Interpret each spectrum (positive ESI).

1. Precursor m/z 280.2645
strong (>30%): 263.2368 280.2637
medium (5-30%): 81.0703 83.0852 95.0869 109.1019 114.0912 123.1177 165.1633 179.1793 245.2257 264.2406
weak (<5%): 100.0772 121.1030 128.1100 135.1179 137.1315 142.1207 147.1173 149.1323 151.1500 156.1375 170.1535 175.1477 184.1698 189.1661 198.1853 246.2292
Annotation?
A weak lead: FA 18:2 amide, C18H33NO, [M+H]+. Retention 5.6 min.
Assigned peaks: 81.0703: C6H9+ loss of C12H25NO; 83.0852: C6H11+ loss of C12H23NO; 95.0869: C7H11+ loss of C11H23NO; 109.1019: C8H13+ loss of C10H21NO; 114.0912: C6H12NO+ loss of C12H22; 123.1177: C9H15+ loss of C9H19NO; 135.1179: C10H15+ loss of C8H19NO; 137.1315: C10H17+ loss of C8H17NO; 147.1173: C11H15+ loss of C7H19NO; 149.1323: C11H17+ loss of C7H17NO; 156.1375: C9H18NO+ loss of C9H16; 165.1633: C12H21+ loss of C6H13NO; 170.1535: C10H20NO+ loss of C8H14; 179.1793: C13H23+ loss of C5H11NO; 184.1698: C11H22NO+ loss of C7H12; 198.1853: C12H24NO+ loss of C6H10; 245.2257: C18H29+ loss of H2O + NH3; 263.2368: C18H31O+ loss of NH3; 280.2637: precursor

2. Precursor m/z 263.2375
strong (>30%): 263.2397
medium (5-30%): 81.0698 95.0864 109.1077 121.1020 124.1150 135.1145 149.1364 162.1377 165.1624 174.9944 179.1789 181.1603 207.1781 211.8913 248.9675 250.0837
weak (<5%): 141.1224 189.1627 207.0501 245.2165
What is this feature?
Likely formula C18H30O ([M+H]+, ion C18H31O+). Retention 5.6 min.

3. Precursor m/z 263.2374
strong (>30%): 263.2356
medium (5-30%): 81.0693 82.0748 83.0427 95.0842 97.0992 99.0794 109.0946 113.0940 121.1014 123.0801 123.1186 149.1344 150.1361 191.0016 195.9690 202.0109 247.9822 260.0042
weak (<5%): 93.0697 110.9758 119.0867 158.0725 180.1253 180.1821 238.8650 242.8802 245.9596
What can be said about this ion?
Ion formula C18H31O+; adduct and structure open. Retention 5.6 min.

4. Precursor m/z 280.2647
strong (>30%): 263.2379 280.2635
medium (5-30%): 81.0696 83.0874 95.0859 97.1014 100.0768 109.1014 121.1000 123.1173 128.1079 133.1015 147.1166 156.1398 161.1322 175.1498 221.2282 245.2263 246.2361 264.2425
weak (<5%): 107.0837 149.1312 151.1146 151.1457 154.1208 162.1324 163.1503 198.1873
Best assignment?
A weak lead: FA 18:2 amide, C18H33NO, [M+H]+. Retention 5.7 min.
Assigned peaks: 81.0696: C6H9+ loss of C12H25NO; 95.0859: C7H11+ loss of C11H23NO; 97.1014: C7H13+ loss of C11H21NO; 100.0768: C5H10NO+ loss of C13H24; 109.1014: C8H13+ loss of C10H21NO; 123.1173: C9H15+ loss of C9H19NO; 128.1079: C7H14NO+ loss of C11H20; 133.1015: C10H13+ loss of C8H21NO; 147.1166: C11H15+ loss of C7H19NO; 156.1398: C9H18NO+ loss of C9H16; 221.2282: C16H29+ loss of C2H5NO; 245.2263: C18H29+ loss of H2O + NH3; 246.2361: C18H30+•; 263.2379: C18H31O+ loss of NH3; 280.2635: precursor

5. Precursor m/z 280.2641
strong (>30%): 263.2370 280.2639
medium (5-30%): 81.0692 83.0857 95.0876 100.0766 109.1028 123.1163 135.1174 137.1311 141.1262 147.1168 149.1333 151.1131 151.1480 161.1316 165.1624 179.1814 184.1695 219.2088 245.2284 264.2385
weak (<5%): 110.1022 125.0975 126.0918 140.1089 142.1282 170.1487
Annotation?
A weak lead: FA 18:2 amide, C18H33NO, [M+H]+. Retention 5.7 min.
Assigned peaks: 81.0692: C6H9+ loss of C12H25NO; 83.0857: C6H11+ loss of C12H23NO; 100.0766: C5H10NO+ loss of C13H24; 123.1163: C9H15+ loss of C9H19NO; 125.0975: C8H13O+ loss of C10H21N; 126.0918: C7H12NO+ loss of C11H22; 135.1174: C10H15+ loss of C8H19NO; 147.1168: C11H15+ loss of C7H19NO; 149.1333: C11H17+ loss of C7H17NO; 151.1131: C10H15O+ loss of C8H19N; 151.1480: C11H19+ loss of C7H15NO; 184.1695: C11H22NO+ loss of C7H12; 245.2284: C18H29+ loss of H2O + NH3; 263.2370: C18H31O+ loss of NH3; 280.2639: precursor

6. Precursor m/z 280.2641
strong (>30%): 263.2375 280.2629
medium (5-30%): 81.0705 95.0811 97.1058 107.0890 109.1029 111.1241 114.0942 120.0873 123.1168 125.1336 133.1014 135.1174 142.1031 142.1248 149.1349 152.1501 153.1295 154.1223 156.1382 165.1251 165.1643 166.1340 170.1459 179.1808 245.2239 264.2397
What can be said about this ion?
A weak lead: FA 18:2 amide, C18H33NO, [M+H]+. Retention 5.7 min.

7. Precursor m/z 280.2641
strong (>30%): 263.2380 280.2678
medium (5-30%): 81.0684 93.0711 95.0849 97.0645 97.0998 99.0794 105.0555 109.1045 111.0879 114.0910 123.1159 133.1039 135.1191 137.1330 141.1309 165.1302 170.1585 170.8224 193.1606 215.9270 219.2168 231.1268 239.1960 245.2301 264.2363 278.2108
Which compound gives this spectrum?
Losses from the precursor: NH3 to 263.2380. Retention 5.8 min.

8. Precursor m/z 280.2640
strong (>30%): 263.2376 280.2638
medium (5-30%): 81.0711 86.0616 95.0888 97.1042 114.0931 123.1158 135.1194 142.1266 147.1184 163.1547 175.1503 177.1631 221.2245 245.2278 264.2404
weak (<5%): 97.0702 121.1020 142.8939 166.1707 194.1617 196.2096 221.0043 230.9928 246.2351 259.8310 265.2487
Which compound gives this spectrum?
Ion formula C18H34NO+; adduct and structure open. Retention 5.8 min.

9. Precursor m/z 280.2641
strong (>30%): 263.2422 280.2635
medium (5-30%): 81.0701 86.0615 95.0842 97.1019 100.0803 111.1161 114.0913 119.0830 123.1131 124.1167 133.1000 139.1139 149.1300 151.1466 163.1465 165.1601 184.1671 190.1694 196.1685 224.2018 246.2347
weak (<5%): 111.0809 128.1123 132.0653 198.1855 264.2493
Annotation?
Ion formula C18H34NO+; adduct and structure open. Retention 5.8 min.

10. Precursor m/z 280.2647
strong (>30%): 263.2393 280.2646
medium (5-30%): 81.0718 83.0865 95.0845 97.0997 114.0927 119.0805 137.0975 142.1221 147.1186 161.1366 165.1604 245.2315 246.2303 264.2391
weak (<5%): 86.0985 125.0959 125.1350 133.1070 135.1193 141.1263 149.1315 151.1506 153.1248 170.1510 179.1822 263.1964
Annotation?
A weak lead: FA 18:2 amide, C18H33NO, [M+H]+. Retention 5.8 min.

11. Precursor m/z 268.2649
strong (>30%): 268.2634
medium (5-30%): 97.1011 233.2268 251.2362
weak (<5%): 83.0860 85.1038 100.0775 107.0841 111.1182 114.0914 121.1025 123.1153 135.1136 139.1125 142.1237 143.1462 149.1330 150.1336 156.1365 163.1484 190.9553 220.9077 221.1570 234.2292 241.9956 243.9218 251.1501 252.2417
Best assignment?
Likely the lipid FA 17:1 amide (C17H33NO, [M+H]+). Retention 5.8 min.

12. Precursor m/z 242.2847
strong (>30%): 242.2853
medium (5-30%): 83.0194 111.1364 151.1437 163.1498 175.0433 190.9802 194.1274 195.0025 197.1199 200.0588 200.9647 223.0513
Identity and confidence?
Ion formula probably C16H36N+. Retention 5.9 min.

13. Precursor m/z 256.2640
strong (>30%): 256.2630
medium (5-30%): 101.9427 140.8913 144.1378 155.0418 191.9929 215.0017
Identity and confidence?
Ion formula probably C16H34NO+. Retention 6.0 min.

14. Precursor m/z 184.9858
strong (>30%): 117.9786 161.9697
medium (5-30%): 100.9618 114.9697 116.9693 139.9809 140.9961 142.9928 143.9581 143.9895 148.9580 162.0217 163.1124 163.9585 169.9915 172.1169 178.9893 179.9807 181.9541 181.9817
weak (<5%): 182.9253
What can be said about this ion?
Reads as inorganic or metal-containing ion. A better scan would help confirm this. Retention 6.3 min.

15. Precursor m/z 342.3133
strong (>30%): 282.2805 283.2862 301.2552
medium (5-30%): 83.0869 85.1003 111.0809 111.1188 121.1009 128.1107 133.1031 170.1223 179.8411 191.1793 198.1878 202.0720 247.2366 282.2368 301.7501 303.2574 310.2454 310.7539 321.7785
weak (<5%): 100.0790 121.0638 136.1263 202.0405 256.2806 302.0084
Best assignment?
No annotation. Retention 6.5 min.

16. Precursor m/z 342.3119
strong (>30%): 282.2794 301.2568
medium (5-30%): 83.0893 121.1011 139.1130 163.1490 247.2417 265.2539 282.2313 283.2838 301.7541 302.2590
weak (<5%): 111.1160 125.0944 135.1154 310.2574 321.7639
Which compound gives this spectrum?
Not annotated. Retention 6.5 min.

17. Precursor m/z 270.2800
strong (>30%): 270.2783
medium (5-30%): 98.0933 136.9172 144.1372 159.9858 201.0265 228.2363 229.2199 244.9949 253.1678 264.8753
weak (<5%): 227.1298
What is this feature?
Ion formula probably C17H36NO+. Retention 6.6 min.

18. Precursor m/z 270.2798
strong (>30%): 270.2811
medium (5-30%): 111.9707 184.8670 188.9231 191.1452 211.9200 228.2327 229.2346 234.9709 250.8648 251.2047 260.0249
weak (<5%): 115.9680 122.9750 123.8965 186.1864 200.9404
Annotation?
Ion formula probably C17H36NO+. Retention 6.6 min.

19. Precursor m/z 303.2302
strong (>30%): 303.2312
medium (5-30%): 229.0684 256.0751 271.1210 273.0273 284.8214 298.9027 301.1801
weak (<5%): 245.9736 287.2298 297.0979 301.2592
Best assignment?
Ion formula C18H32NaO2+; adduct and structure open. This ion alone may not settle the call. Retention 6.7 min.

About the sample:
Sample origin: Mus musculus
Mass spectrometer: maXis
Treatment: saline, no Streptococcus
Material: serum
Data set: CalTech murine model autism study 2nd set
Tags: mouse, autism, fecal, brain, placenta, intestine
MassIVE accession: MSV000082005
